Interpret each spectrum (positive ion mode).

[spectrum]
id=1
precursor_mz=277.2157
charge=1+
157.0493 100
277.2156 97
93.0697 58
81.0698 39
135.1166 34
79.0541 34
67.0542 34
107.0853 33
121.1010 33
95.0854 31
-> Ion formula C18H29O2+; adduct and structure open. RT 9.9 min.
Peaks: 67.0542: C5H7+; 79.0541: C6H7+ (loss of C12H22O2); 81.0698: C6H9+ (loss of C12H20O2); 93.0697: C7H9+ (loss of C11H20O2); 95.0854: C7H11+ (loss of C11H18O2); 107.0853: C8H11+ (loss of C10H18O2); 121.1010: C9H13+ (loss of C9H16O2); 135.1166: C10H15+ (loss of C8H14O2); 277.2156: precursor

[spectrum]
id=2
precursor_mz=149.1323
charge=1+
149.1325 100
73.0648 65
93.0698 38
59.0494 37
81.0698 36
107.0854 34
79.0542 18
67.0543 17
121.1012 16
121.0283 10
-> Ion formula C11H17+; adduct and structure open. RT 9.9 min.
Ranked candidates for C11H18O [M+H-H2O]+: Nopol, CC1(C)C2CC=C(CCO)C1C2, p=12%; 3-[(1S)-4-methylcyclohex-3-en-1-yl]but-2-en-1-ol, CC1=CCC(C(C)=CCO)CC1, p=5%; other, p=83%
Peaks: 67.0543: C5H7+ (loss of C6H10); 79.0542: C6H7+ (loss of C5H10); 81.0698: C6H9+ (loss of C5H8); 93.0698: C7H9+ (loss of C4H8); 107.0854: C8H11+ (loss of C3H6); 121.1012: C9H13+ (loss of C2H4); 149.1325: precursor

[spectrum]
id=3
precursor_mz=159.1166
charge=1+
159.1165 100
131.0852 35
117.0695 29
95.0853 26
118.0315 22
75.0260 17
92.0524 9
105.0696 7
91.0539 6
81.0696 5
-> Tentative composition C12H15+. May be an in-source fragment. RT 9.9 min.
Peaks: 81.0696: C6H9+ (loss of C6H6); 91.0539: C7H7+ (loss of C5H8); 95.0853: C7H11+ (loss of C5H4); 105.0696: C8H9+ (loss of C4H6); 117.0695: C9H9+ (loss of C3H6); 131.0852: C10H11+ (loss of C2H4); 159.1165: precursor

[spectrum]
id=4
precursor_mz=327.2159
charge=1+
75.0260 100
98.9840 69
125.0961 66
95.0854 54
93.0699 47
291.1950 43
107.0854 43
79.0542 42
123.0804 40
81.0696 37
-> Tentative composition C18H31O5+. RT 10.0 min.
Peaks: 79.0542: C6H7+; 81.0696: C6H9+; 93.0699: C7H9+; 95.0854: C7H11+; 107.0854: C8H11+; 123.0804: C8H11O+; 125.0961: C8H13O+; 291.1950: C18H27O3+ (loss of 2 H2O)

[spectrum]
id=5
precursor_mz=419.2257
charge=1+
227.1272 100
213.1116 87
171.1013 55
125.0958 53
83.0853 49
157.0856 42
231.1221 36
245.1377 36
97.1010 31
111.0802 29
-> Tentative composition C20H35O9+. RT 10.0 min.
Peaks: 83.0853: C6H11+; 97.1010: C7H13+; 111.0802: C7H11O+; 125.0958: C8H13O+; 157.0856: C8H13O3+; 171.1013: C9H15O3+; 213.1116: C11H17O4+; 227.1272: C12H19O4+ (loss of C8H16O5); 231.1221: C11H19O5+ (loss of C9H16O4); 245.1377: C12H21O5+ (loss of C8H14O4)

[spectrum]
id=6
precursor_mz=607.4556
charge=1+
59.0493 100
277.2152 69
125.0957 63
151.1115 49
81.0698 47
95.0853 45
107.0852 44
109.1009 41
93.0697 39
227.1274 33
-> Tentative composition C36H63O7+. RT 10.0 min.
Ranked candidates for C36H62O7 [M+H]+: Irpexan, CC(C)=CCCC(C)=CCCC(C)=CCCC(OC1OC(CO)C(O)C(O)C1O)C(C)(O)CCC=C(C)CCC=C(C)C, p=7%; CCCCCCCCCC=CCCC(O)C1CCC(C(O)CCCCCC(=O)CCCCC2CC(CC(C)=O)C(=O)O2)O1, p=4%; other, p=89%
Peaks: 59.0493: C3H7O+; 81.0698: C6H9+; 93.0697: C7H9+; 95.0853: C7H11+; 107.0852: C8H11+; 109.1009: C8H13+; 125.0957: C8H13O+; 151.1115: C10H15O+; 227.1274: C12H19O4+; 277.2152: C18H29O2+

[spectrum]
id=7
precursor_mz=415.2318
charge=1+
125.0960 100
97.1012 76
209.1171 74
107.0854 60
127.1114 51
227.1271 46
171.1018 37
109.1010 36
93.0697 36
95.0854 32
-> Likely formula C21H34O8 ([M+H]+, ion C21H35O8+). RT 10.0 min.
Peaks: 93.0697: C7H9+; 95.0854: C7H11+; 97.1012: C7H13+; 107.0854: C8H11+; 109.1010: C8H13+; 125.0960: C8H13O+; 127.1114: C8H15O+; 171.1018: C9H15O3+; 209.1171: C12H17O3+; 227.1271: C12H19O4+ (loss of C9H16O4)

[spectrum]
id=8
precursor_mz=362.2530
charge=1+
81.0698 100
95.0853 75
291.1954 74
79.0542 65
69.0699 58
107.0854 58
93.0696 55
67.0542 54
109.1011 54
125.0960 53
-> [M+NH4]+ of C18H32O6; a weak lead is delta14-9-PhytoF, CCC(O)C=CC(O)C1CC(O)C(CCCCCCCC(=O)O)O1 or something close to it. RT 10.0 min.
Ranked candidates for C18H32O6 [M+NH4]+: delta14-10-PhytoF, CCC(O)C=CC1OC(C(O)CCCCCCCC(=O)O)CC1O, p=12%; delta14-9-PhytoF, CCC(O)C=CC(O)C1CC(O)C(CCCCCCCC(=O)O)O1, p=6%; FA 18:2+4O, CCC(O)C1CC(O)C(C=CC(O)CCCCCCCC(=O)O)O1, p=6%; delta10-13-PhytoF, CCC1OC(C(O)C=CC(O)CCCCCCCC(=O)O)CC1O, p=5%; other, p=71%
Peaks: 67.0542: C5H7+; 69.0699: C5H9+; 79.0542: C6H7+; 81.0698: C6H9+; 93.0696: C7H9+; 95.0853: C7H11+; 107.0854: C8H11+; 109.1011: C8H13+; 125.0960: C8H13O+; 291.1954: C18H27O3+ (loss of H9NO3)

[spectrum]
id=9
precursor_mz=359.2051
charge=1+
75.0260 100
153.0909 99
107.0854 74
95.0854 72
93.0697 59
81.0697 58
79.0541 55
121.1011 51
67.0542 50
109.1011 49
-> Low-mass fragments fit 121.1011 C9H13+, 109.1011 C8H13+, 107.0854 C8H11+, 95.0854 C7H11+, 93.0697 C7H9+, 81.0697 C6H9+, 79.0541 C6H7+, 67.0542 C5H7+. RT 10.1 min.

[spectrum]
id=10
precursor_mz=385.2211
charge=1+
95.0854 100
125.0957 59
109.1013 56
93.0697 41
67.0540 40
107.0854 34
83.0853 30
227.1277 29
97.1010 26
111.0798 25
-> Likely formula C20H32O7 ([M+H]+, ion C20H33O7+). RT 10.1 min.
Peaks: 67.0540: C5H7+; 83.0853: C6H11+; 93.0697: C7H9+; 95.0854: C7H11+; 97.1010: C7H13+; 107.0854: C8H11+; 109.1013: C8H13+; 111.0798: C7H11O+; 125.0957: C8H13O+; 227.1277: C12H19O4+ (loss of C8H14O3)

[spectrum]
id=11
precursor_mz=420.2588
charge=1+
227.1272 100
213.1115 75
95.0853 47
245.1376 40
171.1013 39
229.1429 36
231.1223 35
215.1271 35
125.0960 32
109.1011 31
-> Tentative composition C20H38NO8+. RT 10.1 min.
Peaks: 95.0853: C7H11+; 109.1011: C8H13+; 125.0960: C8H13O+; 171.1013: C9H15O3+; 213.1115: C11H17O4+; 215.1271: C11H19O4+; 227.1272: C12H19O4+ (loss of C8H19NO4); 229.1429: C12H21O4+ (loss of C8H17NO4); 231.1223: C11H19O5+ (loss of C9H19NO3); 245.1376: C12H21O5+ (loss of C8H17NO3)

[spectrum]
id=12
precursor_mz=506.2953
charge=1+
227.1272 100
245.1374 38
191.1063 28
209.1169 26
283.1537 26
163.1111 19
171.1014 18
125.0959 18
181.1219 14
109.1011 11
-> Likely formula C24H40O10 ([M+NH4]+, ion C24H44NO10+). RT 10.1 min.
Peaks: 109.1011: C8H13+; 125.0959: C8H13O+; 163.1111: C11H15O+; 171.1014: C9H15O3+; 181.1219: C11H17O2+; 191.1063: C12H15O2+; 209.1169: C12H17O3+; 227.1272: C12H19O4+; 245.1374: C12H21O5+; 283.1537: C15H23O5+

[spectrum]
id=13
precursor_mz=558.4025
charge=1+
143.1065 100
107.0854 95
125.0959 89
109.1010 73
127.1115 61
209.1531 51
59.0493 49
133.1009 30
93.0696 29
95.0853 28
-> Low-mass fragments fit 143.1065 C8H15O2+, 133.1009 C10H13+, 127.1115 C8H15O+, 125.0959 C8H13O+, 109.1010 C8H13+, 107.0854 C8H11+, 95.0853 C7H11+, 93.0696 C7H9+, 59.0493 C3H7O+. RT 10.1 min.

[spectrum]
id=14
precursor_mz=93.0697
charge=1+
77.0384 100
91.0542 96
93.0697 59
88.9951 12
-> Ion formula C7H9+; adduct and structure open. RT 10.1 min.

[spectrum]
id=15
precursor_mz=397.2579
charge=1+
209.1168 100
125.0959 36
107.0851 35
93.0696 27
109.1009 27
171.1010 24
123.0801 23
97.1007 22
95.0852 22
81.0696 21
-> Tentative composition C22H37O6+. RT 10.1 min.
Peaks: 81.0696: C6H9+; 93.0696: C7H9+; 95.0852: C7H11+; 97.1007: C7H13+; 107.0851: C8H11+; 109.1009: C8H13+; 123.0801: C8H11O+; 125.0959: C8H13O+; 171.1010: C9H15O3+; 209.1168: C12H17O3+ (loss of C10H20O3)

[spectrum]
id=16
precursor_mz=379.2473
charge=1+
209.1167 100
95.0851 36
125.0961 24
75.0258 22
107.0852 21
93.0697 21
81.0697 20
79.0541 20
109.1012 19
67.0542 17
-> Likely formula C22H34O5 ([M+H]+, ion C22H35O5+). RT 10.1 min.
Peaks: 67.0542: C5H7+; 79.0541: C6H7+; 81.0697: C6H9+; 93.0697: C7H9+; 95.0851: C7H11+; 107.0852: C8H11+; 109.1012: C8H13+; 125.0961: C8H13O+; 209.1167: C12H17O3+ (loss of C10H18O2)

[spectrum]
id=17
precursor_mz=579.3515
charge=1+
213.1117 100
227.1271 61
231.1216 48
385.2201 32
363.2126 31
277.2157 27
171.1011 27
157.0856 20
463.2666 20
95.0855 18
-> Ranked ion formulas (unconfirmed): C32H51O9+, score 0.78. Assuming C32H51O9+: fragments: 463.2666 C26H39O7+, 385.2201 C20H33O7+, 277.2157 C18H29O2+, 231.1216 C11H19O5+, 227.1271 C12H19O4+, 213.1117 C11H17O4+, 171.1011 C9H15O3+, 157.0856 C8H13O3+, 95.0855 C7H11+. RT 10.1 min.

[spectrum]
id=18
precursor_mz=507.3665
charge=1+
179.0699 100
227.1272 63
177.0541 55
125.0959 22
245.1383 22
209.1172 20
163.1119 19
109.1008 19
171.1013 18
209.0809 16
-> Low-mass fragments fit 171.1013 C9H15O3+, 163.1119 C11H15O+, 125.0959 C8H13O+, 109.1008 C8H13+. RT 10.2 min.

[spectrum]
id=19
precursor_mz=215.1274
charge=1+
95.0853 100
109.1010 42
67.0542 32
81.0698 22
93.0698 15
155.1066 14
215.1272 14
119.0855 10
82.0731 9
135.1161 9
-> Likely formula C11H18O4 ([M+H]+, ion C11H19O4+). RT 10.2 min.
Peaks: 67.0542: C5H7+ (loss of C6H12O4); 81.0698: C6H9+ (loss of C5H10O4); 93.0698: C7H9+ (loss of C4H10O4); 95.0853: C7H11+ (loss of C4H8O4); 109.1010: C8H13+ (loss of C3H6O4); 119.0855: C9H11+ (loss of C2H8O4); 135.1161: C10H15+ (loss of CH4O4); 155.1066: C9H15O2+ (loss of C2H4O2); 215.1272: precursor

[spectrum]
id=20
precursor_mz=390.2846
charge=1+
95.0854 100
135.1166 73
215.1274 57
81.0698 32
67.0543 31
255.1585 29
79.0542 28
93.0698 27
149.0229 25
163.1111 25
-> Tentative composition C20H40NO6+. The call may need more than this one scan. RT 10.2 min.
Peaks: 67.0543: C5H7+; 79.0542: C6H7+; 81.0698: C6H9+; 93.0698: C7H9+; 95.0854: C7H11+; 135.1166: C10H15+; 149.0229: C8H5O3+; 163.1111: C11H15O+; 215.1274: C11H19O4+ (loss of C9H21NO2)

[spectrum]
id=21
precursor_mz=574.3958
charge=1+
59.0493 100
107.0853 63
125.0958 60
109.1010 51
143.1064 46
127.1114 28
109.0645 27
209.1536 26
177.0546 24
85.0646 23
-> Low-mass fragments fit 143.1064 C8H15O2+, 125.0958 C8H13O+, 109.1010 C8H13+, 109.0645 C7H9O+, 107.0853 C8H11+, 85.0646 C5H9O+, 59.0493 C3H7O+. Ranked ion formulas (unconfirmed): C30H56NO9+, score 0.38. RT 10.2 min.

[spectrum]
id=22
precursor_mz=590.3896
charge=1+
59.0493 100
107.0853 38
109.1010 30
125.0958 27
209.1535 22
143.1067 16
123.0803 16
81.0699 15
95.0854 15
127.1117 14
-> Ranked ion formulas (unconfirmed): C30H56NO10+, score 0.76. Assuming C30H56NO10+: main product ions: 209.1535 C13H21O2+, 143.1067 C8H15O2+, 127.1117 C8H15O+, 125.0958 C8H13O+, 123.0803 C8H11O+, 109.1010 C8H13+, 107.0853 C8H11+, 95.0854 C7H11+, 81.0699 C6H9+, 59.0493 C3H7O+. RT 10.2 min.

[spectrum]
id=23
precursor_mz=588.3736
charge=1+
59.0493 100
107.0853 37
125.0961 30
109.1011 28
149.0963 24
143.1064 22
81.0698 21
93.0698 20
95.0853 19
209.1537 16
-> Likely formula C30H50O10 ([M+NH4]+, ion C30H54NO10+). RT 10.2 min.
Peaks: 59.0493: C3H7O+; 81.0698: C6H9+; 93.0698: C7H9+; 95.0853: C7H11+; 107.0853: C8H11+; 109.1011: C8H13+; 125.0961: C8H13O+; 143.1064: C8H15O2+; 149.0963: C10H13O+; 209.1537: C13H21O2+

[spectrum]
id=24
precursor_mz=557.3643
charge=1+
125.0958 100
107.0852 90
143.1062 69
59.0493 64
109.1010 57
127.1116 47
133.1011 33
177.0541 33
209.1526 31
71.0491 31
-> Tentative composition C30H53O9+. RT 10.2 min.
Peaks: 59.0493: C3H7O+; 71.0491: C4H7O+; 107.0852: C8H11+; 109.1010: C8H13+; 125.0958: C8H13O+; 127.1116: C8H15O+; 133.1011: C10H13+; 143.1062: C8H15O2+; 177.0541: C10H9O3+; 209.1526: C13H21O2+

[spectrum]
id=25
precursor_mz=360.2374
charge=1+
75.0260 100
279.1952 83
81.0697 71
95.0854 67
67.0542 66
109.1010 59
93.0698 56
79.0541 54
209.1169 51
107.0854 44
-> Tentative composition C18H34NO6+. RT 10.3 min.
Peaks: 67.0542: C5H7+; 79.0541: C6H7+; 81.0697: C6H9+; 93.0698: C7H9+; 95.0854: C7H11+; 107.0854: C8H11+; 109.1010: C8H13+; 279.1952: C17H27O3+ (loss of CH7NO3)

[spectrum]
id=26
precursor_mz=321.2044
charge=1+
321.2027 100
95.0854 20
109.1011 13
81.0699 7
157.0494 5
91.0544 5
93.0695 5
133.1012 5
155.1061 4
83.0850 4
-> Low-mass fragments fit 133.1012 C10H13+, 109.1011 C8H13+, 95.0854 C7H11+, 93.0695 C7H9+, 91.0544 C7H7+, 83.0850 C6H11+, 81.0699 C6H9+. Possible markers: 91.0544 (benzyl or tropylium). Ranked ion formulas (unconfirmed): C19H29O4+, score 0.31. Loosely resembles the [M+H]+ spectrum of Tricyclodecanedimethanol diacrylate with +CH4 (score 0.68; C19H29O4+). RT 10.3 min.

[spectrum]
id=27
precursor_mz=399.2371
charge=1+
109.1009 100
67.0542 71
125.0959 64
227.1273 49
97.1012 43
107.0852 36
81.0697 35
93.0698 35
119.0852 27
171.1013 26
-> Tentative composition C21H35O7+. The call may need more than this one scan. RT 10.3 min.
Peaks: 67.0542: C5H7+; 81.0697: C6H9+; 93.0698: C7H9+; 97.1012: C7H13+; 107.0852: C8H11+; 109.1009: C8H13+; 119.0852: C9H11+; 125.0959: C8H13O+; 171.1013: C9H15O3+; 227.1273: C12H19O4+ (loss of C9H16O3)

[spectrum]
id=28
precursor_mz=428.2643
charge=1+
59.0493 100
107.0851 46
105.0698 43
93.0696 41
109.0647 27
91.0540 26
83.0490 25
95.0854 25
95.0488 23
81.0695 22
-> Likely formula C22H34O7 ([M+NH4]+, ion C22H38NO7+). RT 10.3 min.
Peaks: 59.0493: C3H7O+; 81.0695: C6H9+; 83.0490: C5H7O+; 91.0540: C7H7+; 93.0696: C7H9+; 95.0488: C6H7O+; 95.0854: C7H11+; 105.0698: C8H9+; 107.0851: C8H11+; 109.0647: C7H9O+

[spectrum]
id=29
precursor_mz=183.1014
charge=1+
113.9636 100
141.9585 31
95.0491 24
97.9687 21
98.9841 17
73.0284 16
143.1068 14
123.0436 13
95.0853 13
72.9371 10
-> Tentative composition C10H15O3+. Much of the strong signal is not assigned to this ion. RT 10.4 min.

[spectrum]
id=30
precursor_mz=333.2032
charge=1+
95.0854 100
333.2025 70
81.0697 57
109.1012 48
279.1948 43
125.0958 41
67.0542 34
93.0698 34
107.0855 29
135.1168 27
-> Likely formula C18H30O4 ([M+Na]+, ion C18H30NaO4+). RT 10.4 min.
Peaks: 67.0542: C5H7+; 81.0697: C6H9+; 93.0698: C7H9+; 95.0854: C7H11+; 107.0855: C8H11+; 109.1012: C8H13+; 125.0958: C8H13O+; 135.1168: C10H15+ (loss of C8H15NaO4); 279.1948: C17H27O3+ (loss of CH3NaO); 333.2025: precursor

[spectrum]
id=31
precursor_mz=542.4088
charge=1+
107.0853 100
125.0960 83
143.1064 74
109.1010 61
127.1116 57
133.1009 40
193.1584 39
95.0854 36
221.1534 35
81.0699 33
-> Low-mass fragments fit 143.1064 C8H15O2+, 133.1009 C10H13+, 127.1116 C8H15O+, 125.0960 C8H13O+, 109.1010 C8H13+, 107.0853 C8H11+, 95.0854 C7H11+, 81.0699 C6H9+. RT 10.4 min.

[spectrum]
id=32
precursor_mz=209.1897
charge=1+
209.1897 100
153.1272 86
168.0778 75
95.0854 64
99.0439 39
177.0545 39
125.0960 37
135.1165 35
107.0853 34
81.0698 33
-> Likely formula C14H24O ([M+H]+, ion C14H25O+). RT 10.4 min.
Peaks: 81.0698: C6H9+ (loss of C8H16O); 95.0854: C7H11+ (loss of C7H14O); 107.0853: C8H11+ (loss of C6H14O); 125.0960: C8H13O+ (loss of C6H12); 135.1165: C10H15+ (loss of C4H10O); 153.1272: C10H17O+ (loss of C4H8); 209.1897: precursor

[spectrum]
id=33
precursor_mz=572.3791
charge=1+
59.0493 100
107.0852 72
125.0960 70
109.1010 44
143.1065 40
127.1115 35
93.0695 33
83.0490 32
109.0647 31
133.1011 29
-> Ranked ion formulas (unconfirmed): C30H54NO9+, score 0.78. Assuming C30H54NO9+: fragments: 143.1065 C8H15O2+, 133.1011 C10H13+, 127.1115 C8H15O+, 125.0960 C8H13O+, 109.1010 C8H13+, 109.0647 C7H9O+, 107.0852 C8H11+, 93.0695 C7H9+, 83.0490 C5H7O+, 59.0493 C3H7O+. RT 10.4 min.

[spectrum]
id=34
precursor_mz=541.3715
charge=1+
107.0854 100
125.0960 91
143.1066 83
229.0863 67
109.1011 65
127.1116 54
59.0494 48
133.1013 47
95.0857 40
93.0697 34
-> Tentative composition C30H53O8+. RT 10.5 min.
Peaks: 59.0494: C3H7O+; 93.0697: C7H9+; 95.0857: C7H11+; 107.0854: C8H11+; 109.1011: C8H13+; 125.0960: C8H13O+; 127.1116: C8H15O+; 133.1013: C10H13+; 143.1066: C8H15O2+; 229.0863: C14H13O3+

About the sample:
Listed for the study as a whole: Bacteria, Fungi
Mass spectrometer: Q Exactive Plus
Sample metadata: extract: 50% methanol soak; material: wood shavings extract; method: reverse phase LC-MS/MS, Q Exactive Plus
Study: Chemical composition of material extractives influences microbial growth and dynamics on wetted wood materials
